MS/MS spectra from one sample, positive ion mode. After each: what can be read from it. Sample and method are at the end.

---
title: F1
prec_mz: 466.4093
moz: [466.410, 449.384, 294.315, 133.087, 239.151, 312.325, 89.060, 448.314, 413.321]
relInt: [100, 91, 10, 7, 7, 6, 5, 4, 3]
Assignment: [M+NH4]+ of C25H52O6; a weak lead is CCCCCCCCCCCCCCCOCCOCCOCCOCCOCCO or something close to it. Likely class: Organooxygen compounds. A better scan would help confirm this. Observed at 3.1 min.
Structure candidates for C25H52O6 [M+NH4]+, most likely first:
- CCCCCCCCCCCCCCCOCCOCCOCCOCCOCCO 0.54
- not listed 0.46

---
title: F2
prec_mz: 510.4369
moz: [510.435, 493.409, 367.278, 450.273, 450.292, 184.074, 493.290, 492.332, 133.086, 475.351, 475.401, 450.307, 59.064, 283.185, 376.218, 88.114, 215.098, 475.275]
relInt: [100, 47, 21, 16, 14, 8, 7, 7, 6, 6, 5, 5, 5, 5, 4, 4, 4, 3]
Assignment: The ion is C27H60NO7+. A better scan would help confirm this. Observed at 3.1 min.

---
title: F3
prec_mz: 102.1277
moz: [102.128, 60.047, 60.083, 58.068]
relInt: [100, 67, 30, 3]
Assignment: Ion formula probably C6H16N+. Observed at 3.1 min.

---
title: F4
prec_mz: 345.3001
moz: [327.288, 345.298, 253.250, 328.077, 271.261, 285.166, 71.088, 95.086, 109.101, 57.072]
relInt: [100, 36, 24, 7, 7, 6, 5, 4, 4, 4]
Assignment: A weak lead: MG 17:0, C20H40O4, [M+H]+. A better scan would help confirm this. Observed at 3.1 min.

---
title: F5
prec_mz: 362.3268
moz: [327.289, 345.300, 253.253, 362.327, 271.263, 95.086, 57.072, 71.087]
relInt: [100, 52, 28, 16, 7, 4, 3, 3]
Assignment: Main product ions: 345.300 C20H41O4+, 327.289 C20H39O3+, 253.253 C17H33O+. Likely the lipid MG 17:0 (C20H40O4, [M+NH4]+). Observed at 3.1 min.

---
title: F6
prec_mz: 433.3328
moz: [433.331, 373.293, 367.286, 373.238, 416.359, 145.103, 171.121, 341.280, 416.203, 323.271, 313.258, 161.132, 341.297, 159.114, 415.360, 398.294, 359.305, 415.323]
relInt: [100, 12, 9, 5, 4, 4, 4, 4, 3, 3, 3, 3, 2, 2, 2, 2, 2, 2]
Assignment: Ion formula probably C27H45O4+. A better scan would help confirm this. Observed at 3.1 min.

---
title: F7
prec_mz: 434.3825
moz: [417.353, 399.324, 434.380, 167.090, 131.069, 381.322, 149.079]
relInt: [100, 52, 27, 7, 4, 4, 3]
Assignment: Ion formula probably C24H52NO5+. Another ion of the same compound would help confirm this. Observed at 3.1 min.

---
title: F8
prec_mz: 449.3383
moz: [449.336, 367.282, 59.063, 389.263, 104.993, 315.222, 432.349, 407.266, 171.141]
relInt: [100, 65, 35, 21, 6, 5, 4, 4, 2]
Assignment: Ion formula probably C29H46NaO2+. Another ion of the same compound would help confirm this. Observed at 3.1 min.

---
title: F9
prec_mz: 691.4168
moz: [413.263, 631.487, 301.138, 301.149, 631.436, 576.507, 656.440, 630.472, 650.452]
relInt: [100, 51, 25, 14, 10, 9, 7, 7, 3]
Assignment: The ion is C40H60NaO8+. A better scan would help confirm this. Observed at 3.2 min.

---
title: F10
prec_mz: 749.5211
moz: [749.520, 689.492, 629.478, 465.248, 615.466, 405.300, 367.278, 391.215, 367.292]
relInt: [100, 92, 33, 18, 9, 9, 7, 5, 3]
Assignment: Candidate ion formulas, none certain: C44H69N4O6+ (score 0.09, explains 85%). Observed at 3.2 min.

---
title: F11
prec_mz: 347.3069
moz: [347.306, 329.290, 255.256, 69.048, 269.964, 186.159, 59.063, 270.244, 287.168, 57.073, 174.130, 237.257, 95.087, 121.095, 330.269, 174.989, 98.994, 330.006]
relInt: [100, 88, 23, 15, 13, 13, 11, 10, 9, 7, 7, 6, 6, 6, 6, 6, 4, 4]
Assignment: Ion formula probably C20H44O2P+. A better scan would help confirm this. Observed at 3.2 min.

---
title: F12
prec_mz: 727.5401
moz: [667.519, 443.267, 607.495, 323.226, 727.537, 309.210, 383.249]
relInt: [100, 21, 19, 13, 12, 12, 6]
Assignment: Candidate ion formulas, none certain: C38H81O8P2+ (score 0.27, explains 100%); C40H76N2O7P+ (score 0.13, explains 100%). Losses from the precursor: C2H4O2 to 667.519. Observed at 3.2 min.

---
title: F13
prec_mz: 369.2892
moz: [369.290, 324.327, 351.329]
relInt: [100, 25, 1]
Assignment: Ion formula probably C20H43NaO2P+. Another ion of the same compound would help confirm this. Observed at 3.2 min.

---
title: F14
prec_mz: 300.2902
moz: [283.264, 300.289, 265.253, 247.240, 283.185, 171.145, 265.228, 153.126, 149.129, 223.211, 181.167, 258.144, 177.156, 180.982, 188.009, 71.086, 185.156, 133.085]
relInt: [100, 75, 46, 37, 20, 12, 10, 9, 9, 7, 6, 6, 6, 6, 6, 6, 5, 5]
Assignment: A weak lead: FA 18:1, C18H34O2, [M+NH4]+. A better scan would help confirm this. Observed at 3.3 min.

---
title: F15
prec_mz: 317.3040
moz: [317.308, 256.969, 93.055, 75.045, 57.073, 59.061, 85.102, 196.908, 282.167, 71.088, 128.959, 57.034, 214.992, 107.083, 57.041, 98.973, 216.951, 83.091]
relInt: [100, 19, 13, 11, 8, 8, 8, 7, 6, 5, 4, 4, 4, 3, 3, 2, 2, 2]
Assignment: Small ions: 93.055 C3H9O3+, 75.045 C3H7O2+, 59.061 C2H7N2+, 57.034 C3H5O+. Observed at 3.3 min.

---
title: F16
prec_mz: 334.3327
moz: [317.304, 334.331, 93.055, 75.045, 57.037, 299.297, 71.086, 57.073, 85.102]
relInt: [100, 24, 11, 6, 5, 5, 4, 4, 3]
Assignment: A weak lead: MG O-16:0, C19H40O3, [M+NH4]+. Observed at 3.3 min.

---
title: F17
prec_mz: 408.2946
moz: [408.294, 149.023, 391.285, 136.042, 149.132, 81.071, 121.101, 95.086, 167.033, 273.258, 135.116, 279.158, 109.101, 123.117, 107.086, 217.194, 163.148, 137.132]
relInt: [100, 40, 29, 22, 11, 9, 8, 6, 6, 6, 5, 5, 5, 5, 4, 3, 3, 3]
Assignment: Fragment formulas: 149.132 C11H17+, 136.042 C4H10NO2S+. C24H42NO2S+; most likely C24H41NO2S as [M+H]+. No structure assigned. Observed at 3.3 min.

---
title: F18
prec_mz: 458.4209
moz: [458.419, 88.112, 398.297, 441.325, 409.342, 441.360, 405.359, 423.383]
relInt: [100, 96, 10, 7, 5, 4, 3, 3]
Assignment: Ion formula probably C27H56NO4+. A better scan would help confirm this. Observed at 3.4 min.

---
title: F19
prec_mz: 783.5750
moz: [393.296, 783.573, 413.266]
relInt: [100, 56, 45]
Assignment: C46H80NaO8+; most likely C46H80O8 as [M+Na]+. No structure assigned. Observed at 3.4 min.

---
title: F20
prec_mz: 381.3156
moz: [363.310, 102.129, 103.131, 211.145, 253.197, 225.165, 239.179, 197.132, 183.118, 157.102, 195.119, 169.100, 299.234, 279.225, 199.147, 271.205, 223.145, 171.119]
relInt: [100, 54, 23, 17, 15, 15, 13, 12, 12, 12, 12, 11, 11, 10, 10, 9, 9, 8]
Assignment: Ion formula probably C27H41O+. Another ion of the same compound would help confirm this. Observed at 3.4 min.

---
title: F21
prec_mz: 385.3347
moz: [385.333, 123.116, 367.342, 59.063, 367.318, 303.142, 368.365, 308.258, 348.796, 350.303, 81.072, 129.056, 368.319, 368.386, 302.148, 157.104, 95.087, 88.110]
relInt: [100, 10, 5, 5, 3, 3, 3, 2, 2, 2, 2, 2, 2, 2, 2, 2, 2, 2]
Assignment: Small ions: 123.116 C9H15+. Observed at 3.4 min.

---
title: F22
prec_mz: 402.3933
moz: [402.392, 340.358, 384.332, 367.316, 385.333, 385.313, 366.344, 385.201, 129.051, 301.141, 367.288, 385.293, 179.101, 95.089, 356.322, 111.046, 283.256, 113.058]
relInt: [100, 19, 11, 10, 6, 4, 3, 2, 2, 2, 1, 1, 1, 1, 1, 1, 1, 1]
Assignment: Ion formula probably C24H52NO3+. Observed at 3.4 min.

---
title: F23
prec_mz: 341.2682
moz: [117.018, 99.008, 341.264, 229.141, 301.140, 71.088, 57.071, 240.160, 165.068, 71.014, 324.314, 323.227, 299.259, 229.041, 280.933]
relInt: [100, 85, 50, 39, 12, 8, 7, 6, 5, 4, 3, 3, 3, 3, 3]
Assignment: C20H37O4+; most likely C20H36O4 as [M+H]+. No structure assigned. Likely class: Fatty Acyls. A better scan would help confirm this. Observed at 3.4 min.
Structure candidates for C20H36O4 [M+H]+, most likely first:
- 1-O-pentyl 4-O-undecyl (Z)-but-2-enedioate, CCCCCCCCCCCOC(=O)C=CC(=O)OCCCCC 0.11
- Bis(2-ethylhexyl), CCCCC(CC)COC(=O)C=CC(=O)OCC(CC)CCCC 0.11
- 4-hexadecoxy-4-oxobut-2-enoic acid, CCCCCCCCCCCCCCCCOC(=O)C=CC(=O)O 0.04
- bis(2,4,4-trimethylpentyl) (E)-but-2-enedioate, CC(COC(=O)C=CC(=O)OCC(C)CC(C)(C)C)CC(C)(C)C 0.03
- 2-Butenedioic acid (2Z)-, dioctyl ester, CCCCCCCCOC(=O)C=CC(=O)OCCCCCCCC 0.03
- not listed 0.68

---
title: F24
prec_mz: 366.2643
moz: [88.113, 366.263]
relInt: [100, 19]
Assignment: Ion formula probably C21H36NO4+. Observed at 3.5 min.

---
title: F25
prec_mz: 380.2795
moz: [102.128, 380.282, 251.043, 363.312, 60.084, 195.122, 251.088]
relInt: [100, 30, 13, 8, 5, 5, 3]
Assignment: Candidate ion formulas, none certain: C22H38NO4+ (score 0.34, explains 34%). Small ions: 102.128 C6H16N+. Observed at 3.5 min.

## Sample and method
Sample origin: Mus musculus
Treatment: adipocyte conditioned medium, palmitate + oleate
Material: macrophages
Method: QTOF positive mode
Genotype: wild type
Dataset: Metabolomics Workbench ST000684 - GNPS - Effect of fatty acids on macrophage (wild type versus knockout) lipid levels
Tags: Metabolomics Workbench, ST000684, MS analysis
